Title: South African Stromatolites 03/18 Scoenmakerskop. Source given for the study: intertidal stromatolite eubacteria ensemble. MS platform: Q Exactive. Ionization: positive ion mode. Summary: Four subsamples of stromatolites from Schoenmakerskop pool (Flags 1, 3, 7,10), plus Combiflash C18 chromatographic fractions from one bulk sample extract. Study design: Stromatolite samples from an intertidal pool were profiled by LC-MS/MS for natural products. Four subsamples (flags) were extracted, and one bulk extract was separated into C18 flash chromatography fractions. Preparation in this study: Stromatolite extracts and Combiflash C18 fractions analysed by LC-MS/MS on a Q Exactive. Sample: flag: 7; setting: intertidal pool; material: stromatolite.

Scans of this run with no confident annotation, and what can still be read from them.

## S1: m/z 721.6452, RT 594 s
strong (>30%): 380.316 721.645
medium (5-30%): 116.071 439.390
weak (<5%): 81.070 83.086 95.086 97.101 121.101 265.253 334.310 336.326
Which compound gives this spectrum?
Candidate ion formulas, none certain: C44H85N2O5+ 0.56. Under C44H85N2O5+: peaks explained: 439.390 C26H51N2O3+, 380.316 C23H42NO3+, 336.326 C22H42NO+, 334.310 C22H40NO+, 265.253 C18H33O+, 121.101 C9H13+, 116.071 C5H10NO2+, 97.101 C7H13+, 95.086 C7H11+, 83.086 C6H11+, 81.070 C6H9+. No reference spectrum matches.

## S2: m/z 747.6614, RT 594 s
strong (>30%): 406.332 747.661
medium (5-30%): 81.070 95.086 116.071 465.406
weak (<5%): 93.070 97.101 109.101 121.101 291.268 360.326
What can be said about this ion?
Small ions: 116.071 C5H10NO2+, 109.101 C8H13+, 97.101 C7H13+, 95.086 C7H11+, 81.070 C6H9+. Candidate ion formulas, none certain: C46H87N2O5+ 0.42. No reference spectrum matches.

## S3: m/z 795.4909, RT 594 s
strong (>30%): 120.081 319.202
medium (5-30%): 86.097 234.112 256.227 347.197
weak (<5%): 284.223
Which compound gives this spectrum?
Small ions: 120.081 C8H10N+, 86.097 C5H12N+. Often a marker: 120.081 (phenylalanine immonium); isomers are possible. No formula scored well. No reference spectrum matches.

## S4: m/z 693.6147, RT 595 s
strong (>30%): 352.285 [C21H38NO3+] 693.614 [precursor]
medium (5-30%): 83.086 [C6H11+] 116.071 [C5H10NO2+] 237.221 [C16H29O+] 411.359 [C24H47N2O3+]
weak (<5%): 81.070 [C6H9+] 95.086 [C7H11+] 97.101 [C7H13+] 121.101 [C9H13+] 306.279 [C20H36NO+]
What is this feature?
C42H81N2O5+; most likely C42H80N2O5 as [M+H]+. No structure assigned. A better scan would help confirm this. (p = 0.86).
Possible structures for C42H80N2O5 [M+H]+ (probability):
CCCCCCCCC=CCCCCCCCC(=O)OC(CCCCCCCCCC)CCCCCCCC(=O)NC(CCCN)C(=O)O, p=0.12
CCCCCCCCC=CCCCCCCCC(=O)OC(CCCCCCCCCCCCCCCC)CC(=O)NC(CCCN)C(=O)O (in silico), p=0.05
CCCCCCCCCCCCCCCC(CC(=O)NC(CCCN)C(=O)O)OC(=O)CCCCCCCCCC1CC1CCCCCC, p=0.04
none of these, p=0.79

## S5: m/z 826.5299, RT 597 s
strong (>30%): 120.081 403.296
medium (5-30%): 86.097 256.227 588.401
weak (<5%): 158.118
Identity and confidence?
Small ions: 120.081 C8H10N+, 86.097 C5H12N+. Often a marker: 120.081 (phenylalanine immonium); isomers are possible. No formula scored well. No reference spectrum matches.

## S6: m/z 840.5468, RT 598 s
strong (>30%): 120.081 [C8H10N+] 403.296 [C24H39N2O3+]
medium (5-30%): 86.097 [C5H12N+] 256.227 [C15H30NO2+] 333.181 [C18H25N2O4+] 389.282 [C23H37N2O3+] 588.400 [C33H54N3O6+]
weak (<5%): 180.102 [C10H14NO2+]
What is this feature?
Ion formula probably C46H74N5O9+. (p = 0.66)

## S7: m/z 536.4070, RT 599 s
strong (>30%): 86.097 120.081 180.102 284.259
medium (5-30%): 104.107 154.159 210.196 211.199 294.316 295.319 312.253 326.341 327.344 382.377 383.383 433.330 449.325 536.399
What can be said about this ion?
Small ions: 154.159 C10H20N+, 120.081 C8H10N+, 104.107 C5H14NO+, 86.097 C5H12N+. Often a marker: 120.081 (phenylalanine immonium), 86.097 (leucine or isoleucine immonium); isomers are possible. No formula scored well. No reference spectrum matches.

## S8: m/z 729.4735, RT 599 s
strong (>30%): 75.044 [C3H7O2+]
medium (5-30%): 81.070 [C6H9+] 85.029 [C4H5O2+] 93.070 [C7H9+] 105.070 [C8H9+] 107.086 [C8H11+] 109.101 [C8H13+] 119.086 [C9H11+] 129.055 [C6H9O3+] 133.101 [C10H13+] 143.086 [C11H11+] 145.101 [C11H13+] 157.101 [C12H13+] 159.117 [C12H15+] 169.101 [C13H13+] 171.117 [C13H15+] 197.133 [C15H17+] 209.132 [C16H17+]
What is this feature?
Ion formula probably C46H65O7+. (p = 0.81)

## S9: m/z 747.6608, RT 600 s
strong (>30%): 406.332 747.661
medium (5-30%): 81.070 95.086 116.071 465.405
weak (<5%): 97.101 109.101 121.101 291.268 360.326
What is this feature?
Small ions: 116.071 C5H10NO2+, 109.101 C8H13+, 97.101 C7H13+, 95.086 C7H11+, 81.070 C6H9+. Candidate ion formulas, none certain: C46H87N2O5+ 0.41. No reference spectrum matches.

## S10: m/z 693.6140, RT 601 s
strong (>30%): 352.285 [C21H38NO3+] 693.614 [precursor]
medium (5-30%): 116.071 [C5H10NO2+] 184.073 [C9H12O4+•] 411.358 [C24H47N2O3+]
weak (<5%): 81.070 [C6H9+] 83.086 [C6H11+] 95.086 [C7H11+] 97.101 [C7H13+] 237.221 [C16H29O+] 306.279 [C20H36NO+]
What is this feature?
C42H81N2O5+; most likely C42H80N2O5 as [M+H]+. No structure assigned. A better scan would help confirm this. (p = 0.79).
Possible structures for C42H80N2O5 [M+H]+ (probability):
CCCCCCCCC=CCCCCCCCC(=O)OC(CCCCCCCCCC)CCCCCCCC(=O)NC(CCCN)C(=O)O, p=0.10
CCCCCCCCC=CCCCCCCCC(=O)OC(CCCCCCCCCCCCCCCC)CC(=O)NC(CCCN)C(=O)O (in silico), p=0.05
CCCCCCCCCCCCCCCC(CC(=O)NC(CCCN)C(=O)O)OC(=O)CCCCCCCCCC1CC1CCCCCC, p=0.03
none of these, p=0.82

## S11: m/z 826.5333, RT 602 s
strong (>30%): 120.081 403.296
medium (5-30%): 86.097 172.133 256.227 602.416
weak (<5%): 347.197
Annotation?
Small ions: 120.081 C8H10N+, 86.097 C5H12N+. Often a marker: 120.081 (phenylalanine immonium); isomers are possible. No formula scored well. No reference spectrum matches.

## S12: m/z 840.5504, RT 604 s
strong (>30%): 120.081 [C8H10N+] 305.186 [C17H25N2O3+]
medium (5-30%): 86.097 [C5H12N+] 180.102 [C10H14NO2+] 256.227 [C15H30NO2+] 403.296 [C24H39N2O3+]
weak (<5%): 220.097 [C12H14NO3+] 588.402 [C33H54N3O6+] 602.417 [C34H56N3O6+]
Best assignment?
Ion formula probably C46H74N5O9+. (p = 0.66)

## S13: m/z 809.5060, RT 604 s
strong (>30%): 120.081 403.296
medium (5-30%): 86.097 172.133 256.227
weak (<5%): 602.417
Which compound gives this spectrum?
Small ions: 172.133 C9H18NO2+, 120.081 C8H10N+, 86.097 C5H12N+. Often a marker: 120.081 (phenylalanine immonium); isomers are possible. No formula scored well. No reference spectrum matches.

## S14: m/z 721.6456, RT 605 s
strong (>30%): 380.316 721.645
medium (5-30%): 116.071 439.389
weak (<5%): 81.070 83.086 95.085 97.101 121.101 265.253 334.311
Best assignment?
Candidate ion formulas, none certain: C44H85N2O5+ 0.54. Under C44H85N2O5+: assigned ions: 439.389 C26H51N2O3+, 380.316 C23H42NO3+, 334.311 C22H40NO+, 265.253 C18H33O+, 121.101 C9H13+, 116.071 C5H10NO2+, 97.101 C7H13+, 95.085 C7H11+, 83.086 C6H11+, 81.070 C6H9+. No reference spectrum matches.

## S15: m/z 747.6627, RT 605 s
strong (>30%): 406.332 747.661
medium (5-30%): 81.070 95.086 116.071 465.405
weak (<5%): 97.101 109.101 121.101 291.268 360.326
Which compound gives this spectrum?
Small ions: 116.071 C5H10NO2+, 109.101 C8H13+, 97.101 C7H13+, 95.086 C7H11+, 81.070 C6H9+. Candidate ion formulas, none certain: C46H87N2O5+ 0.26. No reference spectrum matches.

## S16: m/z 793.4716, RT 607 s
strong (>30%): 120.081 [C8H10N+]
medium (5-30%): 86.097 [C5H12N+] 136.076 [C8H10NO+] 184.074 188.144 [C13H18N+] 204.138 [C13H18NO+] 251.139 [C13H19N2O3+] 256.228 [C15H30NO2+] 319.201 [C18H27N2O3+] 363.191 [C19H27N2O5+] 403.297 [C24H39N2O3+] 431.254 [C24H35N2O5+] 765.483 [C43H65N4O8+] 793.478 [precursor]
weak (<5%): 335.197 [C18H27N2O4+]
Identity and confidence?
C44H65N4O9+; most likely C44H64N4O9 as [M+H]+. No structure assigned. A better scan would help confirm this. (p = 0.73)

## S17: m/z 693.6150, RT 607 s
strong (>30%): 352.285 [C21H38NO3+] 693.614 [precursor]
medium (5-30%): 116.071 [C5H10NO2+] 411.358 [C24H47N2O3+]
weak (<5%): 81.070 [C6H9+] 83.086 [C6H11+] 95.086 [C7H11+] 97.101 [C7H13+] 121.101 [C9H13+] 237.222 [C16H29O+] 306.280 [C20H36NO+]
Best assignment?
C42H81N2O5+; most likely C42H80N2O5 as [M+H]+. No structure assigned. A better scan would help confirm this. (p = 0.78).
Possible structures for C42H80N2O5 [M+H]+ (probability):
CCCCCCCCC=CCCCCCCCC(=O)OC(CCCCCCCCCC)CCCCCCCC(=O)NC(CCCN)C(=O)O, p=0.10
CCCCCCCCC=CCCCCCCCC(=O)OC(CCCCCCCCCCCCCCCC)CC(=O)NC(CCCN)C(=O)O (in silico), p=0.05
CCCCCCCCCCCCCCCC(CC(=O)NC(CCCN)C(=O)O)OC(=O)CCCCCCCCCC1CC1CCCCCC, p=0.03
none of these, p=0.82

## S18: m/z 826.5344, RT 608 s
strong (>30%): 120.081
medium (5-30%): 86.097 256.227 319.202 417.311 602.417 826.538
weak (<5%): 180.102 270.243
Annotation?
Small ions: 120.081 C8H10N+, 86.097 C5H12N+. Often a marker: 120.081 (phenylalanine immonium); isomers are possible. No formula scored well. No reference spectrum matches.

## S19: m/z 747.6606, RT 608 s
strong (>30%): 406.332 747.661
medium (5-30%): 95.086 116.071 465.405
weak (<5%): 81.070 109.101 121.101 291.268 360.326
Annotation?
Small ions: 116.071 C5H10NO2+, 109.101 C8H13+, 95.086 C7H11+, 81.070 C6H9+. Candidate ion formulas, none certain: C46H87N2O5+ 0.40. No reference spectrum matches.

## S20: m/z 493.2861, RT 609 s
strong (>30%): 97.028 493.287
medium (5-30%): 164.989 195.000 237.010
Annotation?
Small ions: 97.028 C5H5O2+. Candidate ion formulas, none certain: C21H41N4O9+ 0.13. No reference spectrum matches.

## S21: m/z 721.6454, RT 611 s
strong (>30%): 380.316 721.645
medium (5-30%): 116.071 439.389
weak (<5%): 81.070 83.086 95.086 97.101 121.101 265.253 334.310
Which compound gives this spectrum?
Candidate ion formulas, none certain: C44H85N2O5+ 0.54. Under C44H85N2O5+: peaks explained: 439.389 C26H51N2O3+, 380.316 C23H42NO3+, 334.310 C22H40NO+, 265.253 C18H33O+, 121.101 C9H13+, 116.071 C5H10NO2+, 97.101 C7H13+, 95.086 C7H11+, 83.086 C6H11+, 81.070 C6H9+. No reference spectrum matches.

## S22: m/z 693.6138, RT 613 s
strong (>30%): 352.285 [C21H38NO3+] 693.614 [precursor]
medium (5-30%): 116.071 [C5H10NO2+] 411.358 [C24H47N2O3+]
weak (<5%): 83.086 [C6H11+] 95.086 [C7H11+] 97.101 [C7H13+] 121.101 [C9H13+] 237.222 [C16H29O+] 306.279 [C20H36NO+]
Best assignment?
C42H81N2O5+; most likely C42H80N2O5 as [M+H]+. No structure assigned. A better scan would help confirm this. (p = 0.85).
Possible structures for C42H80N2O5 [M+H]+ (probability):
CCCCCCCCC=CCCCCCCCC(=O)OC(CCCCCCCCCC)CCCCCCCC(=O)NC(CCCN)C(=O)O, p=0.12
CCCCCCCCC=CCCCCCCCC(=O)OC(CCCCCCCCCCCCCCCC)CC(=O)NC(CCCN)C(=O)O (in silico), p=0.05
CCCCCCCCCCCCCCCC(CC(=O)NC(CCCN)C(=O)O)OC(=O)CCCCCCCCCC1CC1CCCCCC, p=0.04
none of these, p=0.79

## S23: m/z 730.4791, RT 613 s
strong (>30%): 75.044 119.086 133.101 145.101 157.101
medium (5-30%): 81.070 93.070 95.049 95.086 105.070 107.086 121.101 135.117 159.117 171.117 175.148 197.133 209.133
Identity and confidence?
Small ions: 171.117 C13H15+, 159.117 C12H15+, 157.101 C12H13+, 145.101 C11H13+, 135.117 C10H15+, 133.101 C10H13+, 121.101 C9H13+, 119.086 C9H11+, 107.086 C8H11+, 105.070 C8H9+, 95.086 C7H11+, 95.049 C6H7O+, 93.070 C7H9+, 81.070 C6H9+, 75.044 C3H7O2+. Candidate ion formulas, none certain: C42H69NO7P+ 0.12. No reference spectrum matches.

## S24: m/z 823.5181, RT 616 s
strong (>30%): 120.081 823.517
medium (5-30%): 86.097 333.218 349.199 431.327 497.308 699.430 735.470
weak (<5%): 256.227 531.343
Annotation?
Small ions: 120.081 C8H10N+, 86.097 C5H12N+. Often a marker: 120.081 (phenylalanine immonium); isomers are possible. No formula scored well. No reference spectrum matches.

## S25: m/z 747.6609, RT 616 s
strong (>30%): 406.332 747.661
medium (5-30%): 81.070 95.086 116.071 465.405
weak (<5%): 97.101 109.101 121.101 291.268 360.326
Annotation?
Small ions: 116.071 C5H10NO2+, 109.101 C8H13+, 95.086 C7H11+, 81.070 C6H9+. Candidate ion formulas, none certain: C46H87N2O5+ 0.43. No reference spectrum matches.
